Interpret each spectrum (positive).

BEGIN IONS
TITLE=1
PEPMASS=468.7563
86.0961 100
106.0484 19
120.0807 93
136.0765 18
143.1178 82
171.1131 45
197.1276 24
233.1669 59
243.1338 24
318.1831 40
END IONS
By mass alone: 136.0765 C8H10NO+, 120.0807 C8H10N+, 86.0961 C5H12N+. Possible markers: 136.0765 (tyrosine immonium), 120.0807 (phenylalanine immonium), 86.0961 (leucine or isoleucine immonium). Formula: undetermined. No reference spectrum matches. Retention 251 s.

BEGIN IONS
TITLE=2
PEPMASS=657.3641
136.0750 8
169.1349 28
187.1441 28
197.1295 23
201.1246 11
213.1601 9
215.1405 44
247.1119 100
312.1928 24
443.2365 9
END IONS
Ion formula probably C30H53N6O8S+. Retention 254 s.
Peak formulas, by exact mass: m/z 215.1405 C13H17N3+• | m/z 213.1601 C11H21N2O2+ | m/z 187.1441 C9H19N2O2+ | m/z 136.0750 C8H10NO+

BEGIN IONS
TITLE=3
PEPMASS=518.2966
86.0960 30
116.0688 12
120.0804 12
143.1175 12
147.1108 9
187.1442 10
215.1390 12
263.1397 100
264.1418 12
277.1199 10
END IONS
By mass alone: 120.0804 C8H10N+, 86.0960 C5H12N+. Possible markers: 86.0960 (leucine or isoleucine immonium). Formula: undetermined. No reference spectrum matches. Retention 255 s.

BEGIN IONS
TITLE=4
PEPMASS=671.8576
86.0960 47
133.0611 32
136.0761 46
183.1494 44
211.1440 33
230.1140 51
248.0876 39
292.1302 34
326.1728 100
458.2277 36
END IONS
By mass alone: 136.0761 C8H10NO+, 86.0960 C5H12N+. Possible markers: 136.0761 (tyrosine immonium), 86.0960 (leucine or isoleucine immonium). Formula: undetermined. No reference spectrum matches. Retention 256 s.

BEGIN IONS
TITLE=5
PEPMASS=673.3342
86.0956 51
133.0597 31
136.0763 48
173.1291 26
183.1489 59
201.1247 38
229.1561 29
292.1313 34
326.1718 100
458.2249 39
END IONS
By mass alone: 136.0763 C8H10NO+, 86.0956 C5H12N+. Possible markers: 136.0763 (tyrosine immonium), 86.0956 (leucine or isoleucine immonium). Formula: undetermined. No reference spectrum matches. Retention 257 s.

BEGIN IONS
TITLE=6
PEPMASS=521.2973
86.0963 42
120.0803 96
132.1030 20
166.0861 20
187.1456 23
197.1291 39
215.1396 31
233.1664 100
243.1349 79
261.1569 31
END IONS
Ion C26H41N4O7+, likely [M+H]+ of C26H40N4O7; structure open. Retention 259 s.
Peak formulas, by exact mass: m/z 243.1349 C11H19N2O4+ | m/z 215.1396 C10H19N2O3+ | m/z 197.1291 C10H17N2O2+ | m/z 166.0861 C9H12NO2+ | m/z 120.0803 C8H10N+ | m/z 86.0963 C5H12N+

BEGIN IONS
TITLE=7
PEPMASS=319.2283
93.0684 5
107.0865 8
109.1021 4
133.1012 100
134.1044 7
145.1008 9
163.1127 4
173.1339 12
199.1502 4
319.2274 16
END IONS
Ion formula probably C20H31O3+. This ion alone may not settle the call. Retention 307 s.
Peak formulas, by exact mass: m/z 319.2274 C20H31O3+ precursor | m/z 145.1008 C11H13+ loss of C9H18O3 | m/z 133.1012 C10H13+ loss of C10H18O3 | m/z 109.1021 C8H13+

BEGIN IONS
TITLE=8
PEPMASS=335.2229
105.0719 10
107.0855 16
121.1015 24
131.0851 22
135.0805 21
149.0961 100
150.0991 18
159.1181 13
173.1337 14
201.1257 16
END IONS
Ion C20H31O4+, likely [M+H]+ of C20H30O4; structure open. Retention 316 s.
Peak formulas, by exact mass: m/z 149.0961 C10H13O+ loss of C10H18O3 | m/z 135.0805 C9H11O+ | m/z 131.0851 C10H11+ | m/z 121.1015 C9H13+ | m/z 107.0855 C8H11+

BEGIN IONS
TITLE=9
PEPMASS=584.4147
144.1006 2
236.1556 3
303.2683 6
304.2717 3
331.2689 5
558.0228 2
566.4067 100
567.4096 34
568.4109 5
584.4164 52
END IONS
Ion C32H58NO8+, likely [M+H]+ of C32H57NO8; structure open. Retention 323 s.
Peak formulas, by exact mass: m/z 584.4164 C32H58NO8+ precursor | m/z 566.4067 C32H56NO7+ loss of H2O | m/z 303.2683 C21H35O+

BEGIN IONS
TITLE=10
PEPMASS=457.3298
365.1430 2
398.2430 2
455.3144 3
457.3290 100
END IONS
The ion is C27H46NaO4+. This ion alone may not settle the call. Retention 366 s.

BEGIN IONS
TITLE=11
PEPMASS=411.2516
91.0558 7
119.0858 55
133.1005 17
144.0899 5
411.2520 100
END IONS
Ion formula probably C24H36NaO4+. Retention 373 s.
Peak formulas, by exact mass: m/z 411.2520 C24H36NaO4+ precursor | m/z 133.1005 C10H13+ | m/z 119.0858 C9H11+
Ranked candidates for C24H36O4 [M+Na]+: CCC1CCC2C3CC=C4CC(OC(=O)CC(=O)O)CCC4(C)C3CCC12C 0.22 | none of these 0.78

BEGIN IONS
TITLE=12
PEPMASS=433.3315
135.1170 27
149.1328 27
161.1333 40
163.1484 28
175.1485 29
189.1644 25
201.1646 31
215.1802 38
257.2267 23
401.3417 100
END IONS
The ion is C27H45O4+. Retention 385 s.
Peak formulas, by exact mass: m/z 257.2267 C19H29+ loss of C8H16O4 | m/z 215.1802 C16H23+ | m/z 201.1646 C15H21+ | m/z 189.1644 C14H21+ | m/z 175.1485 C13H19+ | m/z 163.1484 C12H19+ | m/z 161.1333 C12H17+ | m/z 149.1328 C11H17+ | m/z 135.1170 C10H15+
Ranked candidates: C=CCOC(=O)CCC(C)C1CCC2C3CCC4CC(O)CCC4(C)C3CC(O)C12C as [M+H]+ 0.05 | CCC(C)C1CCC2C3C(OC(C)=O)CC4CC(OC(C)=O)CCC4(C)C3CCC12C as [M+H]+ 0.05 | Isolithocholic acid, acetate-methyl ester, COC(=O)CCC(C)C1CCC2C3CCC4CC(OC(C)=O)CCC4(C)C3CCC12C as [M+H]+ 0.05 | 3alpha,7alpha,24-trihydroxy-5beta-cholestan-26-oic acid, CC(CCC(O)C(C)C(=O)O)C1CCC2C3C(O)CC4CC(O)CCC4(C)C3CCC12C as [M+H-H2O]+ 0.03 | none of these 0.82

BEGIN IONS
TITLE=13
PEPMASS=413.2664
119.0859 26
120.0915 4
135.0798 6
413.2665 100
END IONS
Ion formula probably C24H38NaO4+. This scan alone may not settle the call. Retention 388 s.
Peak formulas, by exact mass: m/z 413.2665 C24H38NaO4+ precursor | m/z 135.0798 C9H11O+ | m/z 119.0859 C9H11+

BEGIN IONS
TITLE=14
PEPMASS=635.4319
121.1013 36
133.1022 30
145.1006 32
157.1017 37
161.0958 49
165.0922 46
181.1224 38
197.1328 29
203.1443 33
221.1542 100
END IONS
Ion C40H59O6+, likely [M+H]+ of C40H58O6; structure open. Retention 389 s.
Peak formulas, by exact mass: m/z 221.1542 C14H21O2+ | m/z 197.1328 C15H17+ | m/z 181.1224 C11H17O2+ | m/z 161.0958 C11H13O+ | m/z 157.1017 C12H13+ | m/z 145.1006 C11H13+ | m/z 121.1013 C9H13+

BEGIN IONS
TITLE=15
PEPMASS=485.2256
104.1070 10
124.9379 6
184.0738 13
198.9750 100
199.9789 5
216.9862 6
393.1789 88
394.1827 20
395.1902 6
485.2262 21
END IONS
By mass alone: 104.1070 C5H14NO+. Formula candidates: C21H33N4O9+ 0.14. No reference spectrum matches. Retention 406 s.

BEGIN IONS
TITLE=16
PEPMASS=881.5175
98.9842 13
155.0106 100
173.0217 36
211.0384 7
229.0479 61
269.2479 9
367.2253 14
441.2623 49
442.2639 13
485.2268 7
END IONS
A weak lead: LPG O-14:1, C20H41O8P, [2M+H]+. This ion alone may not settle the call. Retention 411 s.
Peak formulas, by exact mass: m/z 485.2268 C17H43O11P2+ | m/z 269.2479 C17H33O2+ | m/z 229.0479 C6H14O7P+ | m/z 211.0384 C13H7O3+ | m/z 173.0217 C3H10O6P+ | m/z 155.0106 C3H8O5P+ | m/z 98.9842 H4O4P+

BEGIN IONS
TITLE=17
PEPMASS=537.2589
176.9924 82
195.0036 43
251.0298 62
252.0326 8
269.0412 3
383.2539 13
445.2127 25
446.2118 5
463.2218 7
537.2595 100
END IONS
Ion C26H43NaO8P+, likely [M+Na]+ of C26H43O8P; structure open. Retention 418 s.
Peak formulas, by exact mass: m/z 537.2595 C26H43NaO8P+ precursor | m/z 251.0298 C6H13NaO7P+ | m/z 195.0036 C3H9NaO6P+ | m/z 176.9924 C3H7NaO5P+

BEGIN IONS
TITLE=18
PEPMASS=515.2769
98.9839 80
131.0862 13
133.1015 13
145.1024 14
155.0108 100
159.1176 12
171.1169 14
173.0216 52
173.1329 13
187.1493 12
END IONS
Ion C26H44O8P+, likely [M+H]+ of C26H43O8P; structure open. This ion alone may not settle the call. Retention 418 s.
Peak formulas, by exact mass: m/z 173.1329 C13H17+ | m/z 173.0216 C3H10O6P+ | m/z 171.1169 C13H15+ | m/z 159.1176 C12H15+ | m/z 155.0108 C3H8O5P+ | m/z 133.1015 C10H13+ | m/z 131.0862 C10H11+ | m/z 98.9839 H4O4P+

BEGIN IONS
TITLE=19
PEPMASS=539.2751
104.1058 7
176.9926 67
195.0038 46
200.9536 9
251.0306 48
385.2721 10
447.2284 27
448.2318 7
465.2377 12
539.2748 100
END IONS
Ion formula probably C26H45NaO8P+. Retention 443 s.
Peak formulas, by exact mass: m/z 539.2748 C26H45NaO8P+ precursor | m/z 195.0038 C3H9NaO6P+ | m/z 176.9926 C3H7NaO5P+

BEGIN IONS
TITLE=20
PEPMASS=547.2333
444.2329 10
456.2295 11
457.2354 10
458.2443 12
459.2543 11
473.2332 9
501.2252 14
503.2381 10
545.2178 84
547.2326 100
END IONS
Mass differences fit CH2O2 to 501.2252, C2H2O3 to 473.2332. Formula candidates: C31H32N4NaO4+ 0.11. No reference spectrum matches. Retention 506 s.

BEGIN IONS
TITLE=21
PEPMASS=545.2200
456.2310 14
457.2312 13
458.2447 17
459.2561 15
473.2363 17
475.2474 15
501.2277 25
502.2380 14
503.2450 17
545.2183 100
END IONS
Mass differences fit CO2 to 501.2277. Formula: undetermined. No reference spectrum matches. Retention 507 s.

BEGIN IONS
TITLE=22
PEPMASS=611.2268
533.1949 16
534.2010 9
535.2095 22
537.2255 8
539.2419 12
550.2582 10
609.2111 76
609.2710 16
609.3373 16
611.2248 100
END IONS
Ion formula probably C35H32N4NaO5+. This ion alone may not settle the call. Retention 519 s.

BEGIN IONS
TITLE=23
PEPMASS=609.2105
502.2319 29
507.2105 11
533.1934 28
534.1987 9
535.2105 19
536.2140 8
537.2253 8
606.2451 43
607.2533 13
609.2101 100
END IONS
Mass differences fit C2H2O3 to 535.2105. Formula: undetermined. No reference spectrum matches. Retention 523 s.

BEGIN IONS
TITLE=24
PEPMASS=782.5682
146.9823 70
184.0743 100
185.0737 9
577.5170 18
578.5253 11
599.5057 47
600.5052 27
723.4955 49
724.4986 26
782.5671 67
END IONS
The ion is C42H82NNaO8P+. Likely class: Glycerophospholipids. Retention 526 s.
Peak formulas, by exact mass: m/z 782.5671 C42H82NNaO8P+ precursor | m/z 723.4955 C39H73NaO8P+ loss of C3H9N | m/z 599.5057 C39H67O4+ loss of C3H15NNaO4P | m/z 146.9823 C2H5NaO4P+

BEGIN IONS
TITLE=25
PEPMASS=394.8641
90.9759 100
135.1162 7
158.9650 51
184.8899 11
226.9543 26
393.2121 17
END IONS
Likely inorganic or metal-containing ion. Retention 651 s.

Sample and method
Source: Kyphosus hawaiiensis
Instrument: maXis
Preparation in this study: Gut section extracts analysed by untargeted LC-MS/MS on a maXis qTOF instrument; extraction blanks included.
Treatment: Sargassum diet
Material: gut (foregut or midgut)
Setting: farmed
Dataset: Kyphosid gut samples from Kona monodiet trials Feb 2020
